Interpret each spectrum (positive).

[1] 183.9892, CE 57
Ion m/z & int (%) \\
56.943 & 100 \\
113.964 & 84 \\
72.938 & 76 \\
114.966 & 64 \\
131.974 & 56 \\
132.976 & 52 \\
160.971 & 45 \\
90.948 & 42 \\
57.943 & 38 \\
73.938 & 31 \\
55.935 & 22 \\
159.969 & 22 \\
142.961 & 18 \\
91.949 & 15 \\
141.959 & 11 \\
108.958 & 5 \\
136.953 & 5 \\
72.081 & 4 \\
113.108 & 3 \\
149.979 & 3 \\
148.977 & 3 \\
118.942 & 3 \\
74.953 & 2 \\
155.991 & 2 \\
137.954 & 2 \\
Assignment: Reads as inorganic or metal-containing ion. Retention time: 0.4 min.

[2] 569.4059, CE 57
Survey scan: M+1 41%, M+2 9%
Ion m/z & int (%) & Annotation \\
351.235 & 100 & C21H35O2S+ \\
135.081 & 29 & C9H11O+ \\
105.070 & 20 & C8H9+ \\
79.055 & 14 & C6H7+ \\
91.055 & 14 & C7H7+ \\
133.065 & 13 & C9H9O+ \\
333.225 & 12 & C21H33OS+ \\
165.037 & 11 & C9H9OS+ \\
95.050 & 9 & C6H7O+ \\
103.055 & 8 & C8H7+ \\
134.073 & 7 &  \\
151.076 & 5 & C9H11O2+ \\
53.039 & 4 &  \\
105.045 & 4 &  \\
106.078 & 3 &  \\
179.052 & 3 &  \\
57.070 & 2 &  \\
65.039 & 2 &  \\
Assignment: Best ion formula, uncertain: C33H61O3S2+. Retention time: 0.4 min.
Ranked candidates for C33H60O3S2 [M+H]+: 2,4-bis(dodecylsulfinylmethyl)-6-methylphenol, CCCCCCCCCCCCS(=O)Cc1cc(C)c(O)c(CS(=O)CCCCCCCCCCCC)c1, p=16%; Cc1cc(CSCCCCCCCCCCCCO)cc(CSCCCCCCCCCCCCO)c1O (in silico), p=3%; none of these, p=81%

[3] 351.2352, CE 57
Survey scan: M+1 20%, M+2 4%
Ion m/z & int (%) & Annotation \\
135.081 & 100 & C9H11O+ \\
105.070 & 50 & C8H9+ \\
351.235 & 46 & precursor \\
333.225 & 33 & C21H33OS+ (loss of H2O) \\
165.037 & 28 & C9H9OS+ \\
79.055 & 26 & C6H7+ \\
91.055 & 23 & C7H7+ \\
133.065 & 23 & C9H9O+ \\
134.073 & 19 & C9H10O+• \\
95.050 & 16 & C6H7O+ \\
103.054 & 14 & C8H7+ \\
151.075 & 10 & C9H11O2+ \\
167.053 & 7 & C9H11OS+ \\
179.053 & 7 & C10H11OS+ \\
106.078 & 6 &  \\
105.045 & 5 &  \\
53.039 & 4 & C4H5+ \\
57.071 & 4 & C4H9+ \\
137.042 & 4 &  \\
87.027 & 3 &  \\
199.151 & 3 &  \\
65.039 & 3 &  \\
107.086 & 3 &  \\
55.055 & 2 &  \\
51.024 & 2 &  \\
Assignment: Best ion formula, uncertain: C21H35O2S+. Retention time: 0.4 min.

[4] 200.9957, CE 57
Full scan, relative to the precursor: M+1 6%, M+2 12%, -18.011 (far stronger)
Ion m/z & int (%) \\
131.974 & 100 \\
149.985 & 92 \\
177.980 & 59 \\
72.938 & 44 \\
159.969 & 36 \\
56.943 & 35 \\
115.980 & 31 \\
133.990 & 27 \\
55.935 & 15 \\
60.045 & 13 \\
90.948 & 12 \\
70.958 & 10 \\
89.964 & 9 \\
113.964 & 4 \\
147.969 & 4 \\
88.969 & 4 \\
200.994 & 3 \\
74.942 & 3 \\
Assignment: Reads as inorganic or metal-containing ion. Retention time: 0.4 min.

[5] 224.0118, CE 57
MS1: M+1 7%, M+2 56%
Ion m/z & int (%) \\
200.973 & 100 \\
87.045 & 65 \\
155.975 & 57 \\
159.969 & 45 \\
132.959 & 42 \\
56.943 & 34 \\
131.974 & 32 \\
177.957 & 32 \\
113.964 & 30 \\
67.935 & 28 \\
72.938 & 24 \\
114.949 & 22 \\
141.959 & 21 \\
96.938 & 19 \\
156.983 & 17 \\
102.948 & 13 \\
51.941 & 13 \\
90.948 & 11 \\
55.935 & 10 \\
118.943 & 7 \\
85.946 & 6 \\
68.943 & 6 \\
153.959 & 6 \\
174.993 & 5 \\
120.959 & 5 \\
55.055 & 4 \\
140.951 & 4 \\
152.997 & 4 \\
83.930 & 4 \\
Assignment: Reads as inorganic or metal-containing ion. Retention time: 0.4 min.

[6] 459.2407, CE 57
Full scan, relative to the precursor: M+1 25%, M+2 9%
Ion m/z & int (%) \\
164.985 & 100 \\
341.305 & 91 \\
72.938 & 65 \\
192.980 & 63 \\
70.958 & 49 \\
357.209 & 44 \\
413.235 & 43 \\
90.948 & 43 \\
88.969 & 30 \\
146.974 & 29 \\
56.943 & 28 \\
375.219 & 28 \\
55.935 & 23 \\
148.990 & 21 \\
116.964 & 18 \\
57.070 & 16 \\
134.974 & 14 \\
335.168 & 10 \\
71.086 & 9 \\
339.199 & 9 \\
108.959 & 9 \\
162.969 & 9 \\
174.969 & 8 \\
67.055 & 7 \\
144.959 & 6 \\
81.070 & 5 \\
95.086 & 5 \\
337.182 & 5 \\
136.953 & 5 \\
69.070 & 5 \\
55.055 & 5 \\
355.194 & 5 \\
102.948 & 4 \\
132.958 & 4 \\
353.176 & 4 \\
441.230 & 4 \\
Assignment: Losses from the precursor: CH2O2 to 413.235. By mass alone: 95.086 C7H11+, 81.070 C6H9+, 71.086 C5H11+, 67.055 C5H7+, 57.070 C4H9+. No confident formula. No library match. Retention time: 0.4 min.

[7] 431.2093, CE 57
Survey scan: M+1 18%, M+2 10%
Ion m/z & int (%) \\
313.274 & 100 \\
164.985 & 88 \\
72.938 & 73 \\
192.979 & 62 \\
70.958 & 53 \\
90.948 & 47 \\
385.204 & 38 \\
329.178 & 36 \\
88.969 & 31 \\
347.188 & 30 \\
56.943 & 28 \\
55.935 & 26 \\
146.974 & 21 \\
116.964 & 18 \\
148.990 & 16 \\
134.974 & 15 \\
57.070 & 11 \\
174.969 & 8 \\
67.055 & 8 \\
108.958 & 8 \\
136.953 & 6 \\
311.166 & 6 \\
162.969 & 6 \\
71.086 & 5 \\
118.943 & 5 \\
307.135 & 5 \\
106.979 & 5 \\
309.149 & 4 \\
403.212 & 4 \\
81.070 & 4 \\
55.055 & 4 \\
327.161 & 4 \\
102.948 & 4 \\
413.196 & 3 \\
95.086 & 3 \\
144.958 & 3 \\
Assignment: Losses from the precursor: CH2O2 to 385.204. By mass alone: 71.086 C5H11+, 67.055 C5H7+, 57.070 C4H9+. No confident formula. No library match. Retention time: 0.4 min.

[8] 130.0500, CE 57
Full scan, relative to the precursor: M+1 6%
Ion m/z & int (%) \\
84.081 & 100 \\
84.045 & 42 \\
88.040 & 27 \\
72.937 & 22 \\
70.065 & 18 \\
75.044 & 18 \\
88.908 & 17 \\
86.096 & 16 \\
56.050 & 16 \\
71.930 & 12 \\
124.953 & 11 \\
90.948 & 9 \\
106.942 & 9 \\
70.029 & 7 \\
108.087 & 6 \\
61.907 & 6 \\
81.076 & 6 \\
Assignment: Best ion formula, uncertain: C5H8NO3+. Some main peaks are unassigned, so the spectrum may be mixed. Retention time: 0.4 min.

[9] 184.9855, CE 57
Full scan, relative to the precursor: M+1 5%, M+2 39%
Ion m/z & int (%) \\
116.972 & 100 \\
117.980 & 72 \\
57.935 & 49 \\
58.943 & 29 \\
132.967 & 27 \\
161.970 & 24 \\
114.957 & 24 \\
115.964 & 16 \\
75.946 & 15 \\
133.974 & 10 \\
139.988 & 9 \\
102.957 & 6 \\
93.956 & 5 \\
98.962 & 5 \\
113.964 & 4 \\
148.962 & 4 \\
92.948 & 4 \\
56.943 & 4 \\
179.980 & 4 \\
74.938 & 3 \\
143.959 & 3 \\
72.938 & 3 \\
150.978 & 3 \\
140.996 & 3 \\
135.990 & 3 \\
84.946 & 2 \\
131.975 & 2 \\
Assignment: Reads as inorganic or metal-containing ion. Retention time: 0.4 min.

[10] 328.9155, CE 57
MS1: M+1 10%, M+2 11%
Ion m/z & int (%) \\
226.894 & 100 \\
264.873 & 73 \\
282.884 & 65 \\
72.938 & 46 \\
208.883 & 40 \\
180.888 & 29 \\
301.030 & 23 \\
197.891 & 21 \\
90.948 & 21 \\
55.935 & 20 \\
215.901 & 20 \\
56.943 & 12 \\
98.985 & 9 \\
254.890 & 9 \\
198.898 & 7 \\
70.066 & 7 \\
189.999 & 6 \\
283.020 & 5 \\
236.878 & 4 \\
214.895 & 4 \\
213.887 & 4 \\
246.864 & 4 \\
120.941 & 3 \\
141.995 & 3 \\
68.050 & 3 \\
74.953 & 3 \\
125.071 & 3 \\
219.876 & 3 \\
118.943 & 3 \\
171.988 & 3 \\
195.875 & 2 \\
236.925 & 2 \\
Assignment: Reads as inorganic or metal-containing ion. Retention time: 0.4 min.

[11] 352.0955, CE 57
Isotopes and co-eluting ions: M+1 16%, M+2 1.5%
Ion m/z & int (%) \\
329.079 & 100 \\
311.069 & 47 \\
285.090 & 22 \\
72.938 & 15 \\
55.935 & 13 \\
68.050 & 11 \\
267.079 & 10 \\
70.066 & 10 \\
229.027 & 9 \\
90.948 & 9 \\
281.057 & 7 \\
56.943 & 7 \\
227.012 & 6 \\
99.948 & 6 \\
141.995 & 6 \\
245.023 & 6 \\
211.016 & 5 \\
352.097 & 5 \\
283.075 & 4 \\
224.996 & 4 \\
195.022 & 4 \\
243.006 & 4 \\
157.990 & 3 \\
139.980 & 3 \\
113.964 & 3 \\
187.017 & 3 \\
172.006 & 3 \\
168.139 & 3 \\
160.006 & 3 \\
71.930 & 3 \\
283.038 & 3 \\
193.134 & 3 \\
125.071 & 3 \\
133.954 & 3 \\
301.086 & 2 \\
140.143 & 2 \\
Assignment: Reads as iron adduct ion (FeC14H22N3O4+). Retention time: 0.4 min.

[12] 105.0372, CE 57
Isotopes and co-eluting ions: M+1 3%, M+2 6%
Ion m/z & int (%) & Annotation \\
105.037 & 100 & precursor \\
88.035 & 60 &  \\
90.014 & 41 &  \\
73.011 & 28 & C3H5S+ (loss of CH4O) \\
65.006 & 23 & CH5OS+ (loss of C3H4) \\
62.990 & 8 & CH3OS+ (loss of C3H6) \\
72.003 & 4 &  \\
Assignment: Likely formula C4H8OS ([M+H]+, ion C4H9OS+). Retention time: 0.4 min.

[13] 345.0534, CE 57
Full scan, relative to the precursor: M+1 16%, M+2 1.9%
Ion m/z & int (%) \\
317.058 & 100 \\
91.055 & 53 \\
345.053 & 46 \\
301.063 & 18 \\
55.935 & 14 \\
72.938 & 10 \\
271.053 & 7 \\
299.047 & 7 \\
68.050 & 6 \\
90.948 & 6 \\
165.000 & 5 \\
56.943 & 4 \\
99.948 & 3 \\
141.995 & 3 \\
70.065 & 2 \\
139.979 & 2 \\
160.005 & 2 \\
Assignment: Losses from the precursor: CO to 317.058, CO2 to 301.063. By mass alone: 91.055 C7H7+, 68.050 C4H6N+. Often a marker: 91.055 (benzyl or tropylium); isomers are possible. No confident formula. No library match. Retention time: 0.4 min.

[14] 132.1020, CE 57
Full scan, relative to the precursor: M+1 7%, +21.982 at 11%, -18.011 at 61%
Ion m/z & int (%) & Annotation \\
86.097 & 100 & C5H12N+ (loss of CH2O2) \\
69.070 & 9 & C5H9+ (loss of CH5NO2) \\
90.904 & 7 &  \\
132.102 & 3 & precursor \\
Assignment: Likely formula C6H13NO2 ([M+H]+, ion C6H14NO2+). Likely class: Carboxylic acids and derivatives. Retention time: 0.5 min.
Ranked candidates for C6H13NO2 [M+H]+: Leucine, CC(C)CC(N)C(=O)O, p=14%; Isoleucine, CCC(C)C(N)C(=O)O, p=6%; Norleucine, CCCCC(N)C(=O)O, p=4%; none of these, p=76%

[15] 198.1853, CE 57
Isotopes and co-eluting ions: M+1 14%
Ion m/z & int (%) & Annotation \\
198.185 & 100 & precursor \\
70.066 & 12 & C4H8N+ \\
55.055 & 8 & C4H7+ \\
71.069 & 7 &  \\
153.102 & 6 &  \\
69.070 & 4 & C5H9+ \\
72.081 & 4 & C4H10N+ \\
170.137 & 4 &  \\
83.086 & 3 & C6H11+ \\
82.066 & 3 & C5H8N+ \\
57.070 & 3 & C4H9+ \\
100.076 & 2 & C5H10NO+ (loss of C7H14) \\
73.085 & 2 &  \\
97.102 & 2 & C7H13+ \\
81.070 & 1 & C6H9+ \\
79.055 & 1 & C6H7+ \\
125.107 & 1 &  \\
98.060 & 1 & C5H8NO+ \\
125.116 & 1 &  \\
99.064 & 1 &  \\
152.107 & 1 &  \\
86.060 & 1 & C4H8NO+ \\
96.045 & 1 &  \\
155.077 & 1 &  \\
95.086 & 1 & C7H11+ \\
67.055 & 1 & C5H7+ \\
181.027 & 1 &  \\
55.018 & 1 & C3H3O+ \\
101.079 & 1 &  \\
110.096 & 1 & C7H12N+ (loss of C5H12O) \\
181.097 & 1 &  \\
93.070 & 1 & C7H9+ \\
56.058 & 1 &  \\
124.112 & 1 & C8H14N+ (loss of C4H10O) \\
97.065 & 1 & C6H9O+ \\
Assignment: Tentatively Azacyclotridecan-2-one, O=C1CCCCCCCCCCCN1 (C12H23NO, [M+H]+). Retention time: 0.5 min.
Ranked candidates: Azacyclotridecan-2-one, O=C1CCCCCCCCCCCN1 as [M+H]+, p=60%; 5-aminododecanoic acid, CCCCCCCC(N)CCCC(=O)O as [M+H-H2O]+, p=3%; none of these, p=37%

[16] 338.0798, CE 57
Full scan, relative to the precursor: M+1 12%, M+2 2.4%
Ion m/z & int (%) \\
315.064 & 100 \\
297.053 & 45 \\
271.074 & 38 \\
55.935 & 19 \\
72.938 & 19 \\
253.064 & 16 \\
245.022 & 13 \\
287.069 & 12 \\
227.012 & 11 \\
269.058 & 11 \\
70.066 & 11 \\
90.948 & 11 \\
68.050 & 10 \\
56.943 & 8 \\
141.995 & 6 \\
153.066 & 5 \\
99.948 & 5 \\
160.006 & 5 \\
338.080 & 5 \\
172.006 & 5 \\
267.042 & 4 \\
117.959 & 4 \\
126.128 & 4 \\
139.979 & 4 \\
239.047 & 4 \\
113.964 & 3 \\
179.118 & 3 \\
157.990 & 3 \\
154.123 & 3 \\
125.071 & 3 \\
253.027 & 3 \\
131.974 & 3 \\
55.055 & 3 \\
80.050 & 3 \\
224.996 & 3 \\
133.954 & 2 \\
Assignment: Reads as iron adduct ion (FeC13H20N3O4+). Retention time: 0.5 min.

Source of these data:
Mass spectrometer: Thermo Q Exactive HF hybrid Orbitrap
Preparation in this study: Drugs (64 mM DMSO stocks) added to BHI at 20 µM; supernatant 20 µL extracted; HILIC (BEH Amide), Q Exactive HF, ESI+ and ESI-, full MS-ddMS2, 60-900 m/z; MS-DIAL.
Medium: Brain Heart Infusion
Run type: medium control
Dose: 20 µM
Material: bacterial growth medium
Sample metadata: factor: Clarithromycin
Title: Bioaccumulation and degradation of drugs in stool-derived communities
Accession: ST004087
